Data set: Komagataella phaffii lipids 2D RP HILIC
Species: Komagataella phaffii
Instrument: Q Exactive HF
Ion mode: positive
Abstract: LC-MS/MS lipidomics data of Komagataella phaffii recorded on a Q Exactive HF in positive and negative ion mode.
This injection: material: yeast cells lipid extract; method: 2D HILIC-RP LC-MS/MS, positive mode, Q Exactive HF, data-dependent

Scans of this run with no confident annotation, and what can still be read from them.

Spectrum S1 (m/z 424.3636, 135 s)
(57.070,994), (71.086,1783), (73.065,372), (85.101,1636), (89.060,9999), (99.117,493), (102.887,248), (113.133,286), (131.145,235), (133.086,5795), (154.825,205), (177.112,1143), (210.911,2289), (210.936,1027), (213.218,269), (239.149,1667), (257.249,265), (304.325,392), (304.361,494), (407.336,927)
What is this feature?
[M+NH4]+ of C22H46O6; probably Laureth-5, CCCCCCCCCCCCOCCOCCOCCOCCOCCO or a near isomer. Class: Organooxygen compounds.
Peaks: 407.336 = C22H47O6+ (NH3 lost); 239.149 = C10H23O6+; 99.117 = C7H15+; 85.101 = C6H13+; 71.086 = C5H11+; 57.070 = C4H9+
Chance of each structure for C22H46O6 [M+NH4]+: Laureth-5, CCCCCCCCCCCCOCCOCCOCCOCCOCCO: 78%; something else: 22%

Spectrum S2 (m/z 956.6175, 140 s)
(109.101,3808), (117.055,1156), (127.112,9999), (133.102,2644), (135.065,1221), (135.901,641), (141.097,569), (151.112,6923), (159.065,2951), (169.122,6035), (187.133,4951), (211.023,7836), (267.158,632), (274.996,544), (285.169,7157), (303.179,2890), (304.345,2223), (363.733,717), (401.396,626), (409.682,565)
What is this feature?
Low-mass fragments fit 169.122 C10H17O2+, 151.112 C10H15O+, 135.065 C5H11O4+, 133.102 C10H13+, 127.112 C8H15O+, 117.055 C5H9O3+, 109.101 C8H13+. No formula scored well. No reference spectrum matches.

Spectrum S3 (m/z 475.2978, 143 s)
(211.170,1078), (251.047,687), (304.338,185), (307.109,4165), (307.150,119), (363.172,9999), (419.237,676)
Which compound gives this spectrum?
[M+H]+ of C28H43O4P; best candidate, uncertain: bis(2,4-ditert-butylphenyl) hydrogen phosphate, CC(C)(C)c1ccc(OP(=O)(O)Oc2ccc(C(C)(C)C)cc2C(C)(C)C)c(C(C)(C)C)c1. Class: Organic phosphoric acids and derivatives.
Peaks: 419.237 = C24H36O4P+ (C4H8 lost); 363.172 = C20H28O4P+; 307.109 = C16H20O4P+; 251.047 = C12H12O4P+
Chance of each structure for C28H43O4P [M+H]+: bis(2,4-ditert-butylphenyl) hydrogen phosphate, CC(C)(C)c1ccc(OP(=O)(O)Oc2ccc(C(C)(C)C)cc2C(C)(C)C)c(C(C)(C)C)c1: 58%; something else: 42%

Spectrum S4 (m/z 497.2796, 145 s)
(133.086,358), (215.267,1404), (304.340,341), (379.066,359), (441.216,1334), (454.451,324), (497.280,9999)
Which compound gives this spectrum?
Composition C28H43NaO4P+; not identified further. This ion alone may not settle the call.

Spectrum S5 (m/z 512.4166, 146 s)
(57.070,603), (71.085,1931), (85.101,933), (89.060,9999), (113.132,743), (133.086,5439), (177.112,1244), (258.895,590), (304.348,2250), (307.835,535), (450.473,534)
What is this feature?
[M+NH4]+ of C26H54O8; probably Dodecylheptaglycol, CCCCCCCCCCCCOCCOCCOCCOCCOCCOCCOCCO or a near isomer. Class: Organooxygen compounds.
Peaks: 177.112 = C8H17O4+; 133.086 = C6H13O3+; 113.132 = C8H17+; 89.060 = C4H9O2+; 85.101 = C6H13+; 71.085 = C5H11+; 57.070 = C4H9+
Chance of each structure for C26H54O8 [M+NH4]+: Dodecylheptaglycol, CCCCCCCCCCCCOCCOCCOCCOCCOCCOCCOCCO: 71%; something else: 29%

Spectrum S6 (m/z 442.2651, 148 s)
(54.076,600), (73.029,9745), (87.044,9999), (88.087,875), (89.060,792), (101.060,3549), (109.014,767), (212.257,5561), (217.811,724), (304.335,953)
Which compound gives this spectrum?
[M+NH4]+ of C19H36O10; a weak lead is CCOC(=O)CCOCCOCCOCCOCCOCCOCCOC(C)=O or something close to it.
Peaks: 101.060 = C5H9O2+; 89.060 = C4H9O2+; 87.044 = C4H7O2+; 73.029 = C3H5O2+
Chance of each structure: CCOC(=O)CCOCCOCCOCCOCCOCCOCCOC(C)=O as [M+NH4]+: 40%; NCCOCCOCCOCCOCCOCCOCCOCCOCCC(=O)O as [M+H]+: 11%; CCOC(=O)CCOCCOCCOCCOCCOCCOCCC(=O)OC as [M+NH4]+: 6%; something else: 43%

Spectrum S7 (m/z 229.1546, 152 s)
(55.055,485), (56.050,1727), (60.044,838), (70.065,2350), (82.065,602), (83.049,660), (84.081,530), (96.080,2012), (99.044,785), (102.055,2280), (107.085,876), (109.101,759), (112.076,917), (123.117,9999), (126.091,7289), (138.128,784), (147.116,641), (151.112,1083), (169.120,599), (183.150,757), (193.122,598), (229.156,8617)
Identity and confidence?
Ion formula probably C11H21N2O3+. This spectrum alone may not be enough to confirm it.
Peaks: 229.156 = precursor; 151.112 = C10H15O+ (CH6N2O2 lost); 138.128 = C9H16N+ (C2H5NO3 lost); 126.091 = C7H12NO+; 123.117 = C9H15+; 112.076 = C6H10NO+; 109.101 = C8H13+; 107.085 = C8H11+; 102.055 = C4H8NO2+; 99.044 = C5H7O2+; 96.080 = C6H10N+; 84.081 = C5H10N+; 83.049 = C5H7O+; 82.065 = C5H8N+; 70.065 = C4H8N+; 60.044 = C2H6NO+; 56.050 = C3H6N+; 55.055 = C4H7+

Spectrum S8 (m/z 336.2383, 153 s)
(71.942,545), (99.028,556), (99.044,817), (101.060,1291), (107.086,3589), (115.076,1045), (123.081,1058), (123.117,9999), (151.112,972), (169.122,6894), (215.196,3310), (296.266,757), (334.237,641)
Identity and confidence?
Ion formula probably C16H34NO6+. This spectrum alone may not be enough to confirm it.
Peaks: 169.122 = C10H17O2+; 151.112 = C10H15O+; 123.117 = C9H15+; 123.081 = C8H11O+; 115.076 = C6H11O2+; 107.086 = C8H11+; 101.060 = C5H9O2+; 99.044 = C5H7O2+

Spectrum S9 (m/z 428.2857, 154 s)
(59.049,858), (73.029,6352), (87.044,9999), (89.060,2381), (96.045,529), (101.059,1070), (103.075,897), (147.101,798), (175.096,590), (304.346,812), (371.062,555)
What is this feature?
Ranked ion formulas (unconfirmed): C19H42NO9+ (score 0.82, explains 88%). If right, neutral C19H38O9, [M+NH4]+. If C19H42NO9+: fragments: 175.096 C8H15O4+, 147.101 C7H15O3+, 103.075 C5H11O2+, 101.059 C5H9O2+, 89.060 C4H9O2+, 87.044 C4H7O2+, 73.029 C3H5O2+, 59.049 C3H7O+. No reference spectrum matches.

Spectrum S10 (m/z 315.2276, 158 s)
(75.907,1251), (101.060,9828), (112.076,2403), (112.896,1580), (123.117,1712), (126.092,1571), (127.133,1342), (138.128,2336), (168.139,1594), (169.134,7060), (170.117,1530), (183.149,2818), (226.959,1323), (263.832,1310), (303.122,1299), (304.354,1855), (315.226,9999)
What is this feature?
Low-mass fragments fit 169.134 C9H17N2O+, 168.139 C10H18NO+, 138.128 C9H16N+, 123.117 C9H15+, 112.076 C6H10NO+, 101.060 C5H9O2+. Ranked ion formulas (unconfirmed): C16H31N2O4+ (score 0.39, explains 60%). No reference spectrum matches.

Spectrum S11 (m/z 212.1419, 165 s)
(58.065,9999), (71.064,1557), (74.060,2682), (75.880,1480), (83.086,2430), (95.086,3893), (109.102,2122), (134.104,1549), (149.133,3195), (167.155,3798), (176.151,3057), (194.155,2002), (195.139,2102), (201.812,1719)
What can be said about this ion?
Low-mass fragments fit 149.133 C11H17+, 109.102 C8H13+, 95.086 C7H11+, 83.086 C6H11+, 58.065 C3H8N+. No formula scored well. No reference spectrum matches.

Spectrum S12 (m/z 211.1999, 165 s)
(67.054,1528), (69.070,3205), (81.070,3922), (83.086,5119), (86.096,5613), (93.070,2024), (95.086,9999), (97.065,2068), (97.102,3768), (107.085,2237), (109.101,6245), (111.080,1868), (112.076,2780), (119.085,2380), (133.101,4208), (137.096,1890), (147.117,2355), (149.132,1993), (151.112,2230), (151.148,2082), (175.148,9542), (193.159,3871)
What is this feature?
No formula scored well. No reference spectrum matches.

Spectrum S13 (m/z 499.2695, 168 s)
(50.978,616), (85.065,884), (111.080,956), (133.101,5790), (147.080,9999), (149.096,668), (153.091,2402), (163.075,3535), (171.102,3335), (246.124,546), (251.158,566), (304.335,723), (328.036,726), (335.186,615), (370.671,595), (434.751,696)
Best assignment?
Likely formula C29H38O7 ([M+H]+, ion C29H39O7+).
Peaks: 335.186 = C19H27O5+; 171.102 = C9H15O3+; 163.075 = C10H11O2+; 153.091 = C9H13O2+; 149.096 = C10H13O+; 147.080 = C10H11O+; 133.101 = C10H13+; 111.080 = C7H11O+; 85.065 = C5H9O+

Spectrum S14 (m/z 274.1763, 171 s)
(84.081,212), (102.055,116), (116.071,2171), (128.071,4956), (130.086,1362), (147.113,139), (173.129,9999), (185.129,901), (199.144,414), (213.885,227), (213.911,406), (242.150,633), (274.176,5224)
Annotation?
Ion formula probably C12H24N3O4+.
Peaks: 274.176 = precursor; 242.150 = C11H20N3O3+ (CH4O lost); 199.144 = C10H19N2O2+ (C2H5NO2 lost); 185.129 = C9H17N2O2+ (C3H7NO2 lost); 173.129 = C8H17N2O2+; 130.086 = C6H12NO2+; 128.071 = C6H10NO2+; 116.071 = C5H10NO2+

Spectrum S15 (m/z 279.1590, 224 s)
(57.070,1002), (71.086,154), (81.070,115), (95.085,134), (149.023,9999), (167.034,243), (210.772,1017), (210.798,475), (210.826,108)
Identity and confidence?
[M+H]+ of C16H22O4; a weak lead is Dibutyl phthalate, CCCCOC(=O)c1ccccc1C(=O)OCCCC or something close to it. Class: Benzene and substituted derivatives.
Peaks: 149.023 = C8H5O3+; 57.070 = C4H9+
Chance of each structure for C16H22O4 [M+H]+: Dibutyl phthalate, CCCCOC(=O)c1ccccc1C(=O)OCCCC: 54%; Diisobutyl phthalate, CC(C)COC(=O)c1ccccc1C(=O)OCC(C)C: 11%; something else: 35%

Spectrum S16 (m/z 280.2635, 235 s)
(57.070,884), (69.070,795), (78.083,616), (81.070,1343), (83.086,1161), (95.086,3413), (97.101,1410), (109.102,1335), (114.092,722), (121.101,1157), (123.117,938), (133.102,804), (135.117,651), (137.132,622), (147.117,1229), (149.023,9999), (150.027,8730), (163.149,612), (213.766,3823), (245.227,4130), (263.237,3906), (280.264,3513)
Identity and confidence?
Composition C18H34NO+; not identified further.

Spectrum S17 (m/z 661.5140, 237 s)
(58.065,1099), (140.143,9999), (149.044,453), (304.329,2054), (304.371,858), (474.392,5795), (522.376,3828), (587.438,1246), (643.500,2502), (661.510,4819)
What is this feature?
Low-mass fragments fit 140.143 C9H18N+, 58.065 C3H8N+. Ranked ion formulas (unconfirmed): C37H70N2NaO6+ (score 0.11, explains 79%). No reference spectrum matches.

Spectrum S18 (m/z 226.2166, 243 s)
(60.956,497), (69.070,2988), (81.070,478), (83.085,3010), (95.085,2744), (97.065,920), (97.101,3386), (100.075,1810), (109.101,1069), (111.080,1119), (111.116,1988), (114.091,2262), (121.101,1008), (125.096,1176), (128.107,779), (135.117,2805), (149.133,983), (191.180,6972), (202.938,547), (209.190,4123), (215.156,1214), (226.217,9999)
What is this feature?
A weak lead: FA 14:1 amide, C14H27NO, [M+H]+.
Peaks: 226.217 = precursor; 209.190 = C14H25O+ (NH3 lost); 191.180 = C14H23+ (H2O + NH3 lost); 149.133 = C11H17+ (C3H11NO lost); 128.107 = C7H14NO+ (C7H14 lost); 125.096 = C8H13O+; 121.101 = C9H13+; 114.091 = C6H12NO+; 111.116 = C8H15+; 111.080 = C7H11O+; 109.101 = C8H13+; 100.075 = C5H10NO+; 97.101 = C7H13+; 97.065 = C6H9O+; 95.085 = C7H11+; 83.085 = C6H11+; 81.070 = C6H9+; 69.070 = C5H9+

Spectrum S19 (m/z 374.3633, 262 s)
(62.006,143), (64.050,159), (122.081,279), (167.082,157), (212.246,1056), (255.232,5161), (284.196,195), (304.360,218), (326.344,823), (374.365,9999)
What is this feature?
Ion formula probably C22H48NO3+.

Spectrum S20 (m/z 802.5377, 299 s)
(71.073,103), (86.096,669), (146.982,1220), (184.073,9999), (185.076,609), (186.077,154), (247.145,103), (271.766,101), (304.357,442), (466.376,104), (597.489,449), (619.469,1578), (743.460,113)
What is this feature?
Ion formula probably C44H78NNaO8P+.
Peaks: 597.489 = C39H65O4+; 146.982 = C2H5NaO4P+; 86.096 = C5H12N+

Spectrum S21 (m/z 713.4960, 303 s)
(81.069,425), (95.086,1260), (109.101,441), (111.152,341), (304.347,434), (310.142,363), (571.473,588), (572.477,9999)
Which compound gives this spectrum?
Losses from the precursor: C2H8NO4P to 572.477. Low-mass fragments fit 95.086 C7H11+. Ranked ion formulas (unconfirmed): C38H69N2O10+ (score 0.11, explains 85%). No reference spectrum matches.

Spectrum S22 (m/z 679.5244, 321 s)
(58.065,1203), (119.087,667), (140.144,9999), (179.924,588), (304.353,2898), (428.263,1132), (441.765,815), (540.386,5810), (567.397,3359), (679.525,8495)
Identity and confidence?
Low-mass fragments fit 140.144 C9H18N+, 58.065 C3H8N+. No formula scored well. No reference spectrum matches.
